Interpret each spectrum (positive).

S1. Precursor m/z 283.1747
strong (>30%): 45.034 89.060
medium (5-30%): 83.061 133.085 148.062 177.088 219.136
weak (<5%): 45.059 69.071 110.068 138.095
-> Tentatively Hexaethylene glycol, OCCOCCOCCOCCOCCOCCO (C12H26O7, [M+H]+). This scan alone may not settle the call. Elutes at 2930 s.
Annotated peaks: 45.034: C2H5O+; 89.060: C4H9O2+
Ranked candidates for C12H26O7 [M+H]+: Hexaethylene glycol, OCCOCCOCCOCCOCCOCCO: 0.66; none of these: 0.34

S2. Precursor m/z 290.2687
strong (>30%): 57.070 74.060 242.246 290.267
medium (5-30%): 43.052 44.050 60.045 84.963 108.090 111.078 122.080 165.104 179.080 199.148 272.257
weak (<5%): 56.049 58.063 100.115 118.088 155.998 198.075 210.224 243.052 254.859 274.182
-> Likely formula C16H35NO3 ([M+H]+, ion C16H36NO3+). Elutes at 2934 s.
Annotated peaks: 44.050: C2H6N+; 56.049: C3H6N+; 57.070: C4H9+; 60.045: C2H6NO+; 74.060: C3H8NO+; 122.080: C4H12NO3+; 242.246: C15H32NO+ loss of CH4O2; 272.257: C16H34NO2+ loss of H2O; 290.267: C16H36NO3+ (precursor)
Ranked candidates: hydroxyhexadecanoate, CCCCCCCCCCCCCCC(O)C(=O)O as [M+NH4]+: 0.07; N,N-bis(2-hydroxyethyl)dodecan-1-amine oxide, CCCCCCCCCCCC[N+]([O-])(CCO)CCO as [M+H]+: 0.03; none of these: 0.90

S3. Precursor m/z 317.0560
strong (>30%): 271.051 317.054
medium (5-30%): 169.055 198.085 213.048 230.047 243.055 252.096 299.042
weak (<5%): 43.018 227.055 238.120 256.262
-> Ion formula probably C13H12F3N2O2S+. Elutes at 2936 s.
Annotated peaks: 169.055: C8H11NOS+•; 271.051: C12H10F3N2S+ loss of CH2O2; 317.054: C13H12F3N2O2S+ (precursor)
Ranked candidates for C13H11F3N2O2S [M+H]+: CC(C(=O)O)c1ccc(Nc2nc(C(F)(F)F)cs2)cc1: 0.22; none of these: 0.78

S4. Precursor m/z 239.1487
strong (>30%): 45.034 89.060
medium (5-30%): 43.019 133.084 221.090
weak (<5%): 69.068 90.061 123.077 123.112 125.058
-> Tentatively pentaethylene glycol, OCCOCCOCCOCCOCCO (C10H22O6, [M+H]+). This scan alone may not settle the call. Elutes at 2940 s.
Annotated peaks: 45.034: C2H5O+; 89.060: C4H9O2+
Ranked candidates for C10H22O6 [M+H]+: pentaethylene glycol, OCCOCCOCCOCCOCCO: 0.68; none of these: 0.32

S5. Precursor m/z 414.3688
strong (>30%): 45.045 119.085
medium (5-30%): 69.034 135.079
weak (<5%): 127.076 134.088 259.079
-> Formula candidates: C23H48N3O3+, score 0.58. The first would be C23H47N3O3 as [M+H]+. If C23H48N3O3+: peaks explained: 127.076 C7H11O2+, 119.085 C9H11+, 69.034 C4H5O+. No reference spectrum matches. Elutes at 2946 s.

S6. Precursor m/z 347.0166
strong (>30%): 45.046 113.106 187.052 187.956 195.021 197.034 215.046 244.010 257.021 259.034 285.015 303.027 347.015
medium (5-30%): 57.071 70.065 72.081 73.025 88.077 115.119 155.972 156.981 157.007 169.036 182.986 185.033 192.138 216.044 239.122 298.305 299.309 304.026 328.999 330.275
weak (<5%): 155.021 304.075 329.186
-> Precursor loses CO2 to 303.027. Small ions: 113.106 C6H13N2+, 88.077 C4H10NO+, 72.081 C4H10N+, 70.065 C4H8N+. Possible markers: 70.065 (proline immonium). Formula: undetermined. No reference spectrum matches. Elutes at 2951 s.

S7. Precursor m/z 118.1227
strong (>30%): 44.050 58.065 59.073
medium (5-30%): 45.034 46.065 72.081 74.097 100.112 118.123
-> Likely N,N-Diethylethanolamine, CCN(CC)CCO (C6H15NO, [M+H]+). Elutes at 2953 s.
Annotated peaks: 44.050: C2H6N+ loss of C4H10O; 45.034: C2H5O+ loss of C4H11N; 46.065: C2H8N+ loss of C4H8O; 58.065: C3H8N+ loss of C3H8O; 72.081: C4H10N+ loss of C2H6O; 74.097: C4H12N+ loss of C2H4O; 100.112: C6H14N+ loss of H2O; 118.123: C6H16NO+ (precursor)
Ranked candidates for C6H15NO [M+H]+: N,N-Diethylethanolamine, CCN(CC)CCO: 0.80; none of these: 0.20

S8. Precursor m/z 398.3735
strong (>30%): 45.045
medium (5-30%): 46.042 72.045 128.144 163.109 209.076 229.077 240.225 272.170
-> Small ions: 128.144 C8H18N+, 72.045 C3H6NO+. Formula candidates: C23H48N3O2+, score 0.35. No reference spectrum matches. Elutes at 2953 s.

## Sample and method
Source: Homo sapiens
MS platform: 6545 Q-TOF LC/MS
Study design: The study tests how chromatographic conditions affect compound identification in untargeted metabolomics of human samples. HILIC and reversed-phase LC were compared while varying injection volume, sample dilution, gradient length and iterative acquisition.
Dose: 8 uL injection
Project: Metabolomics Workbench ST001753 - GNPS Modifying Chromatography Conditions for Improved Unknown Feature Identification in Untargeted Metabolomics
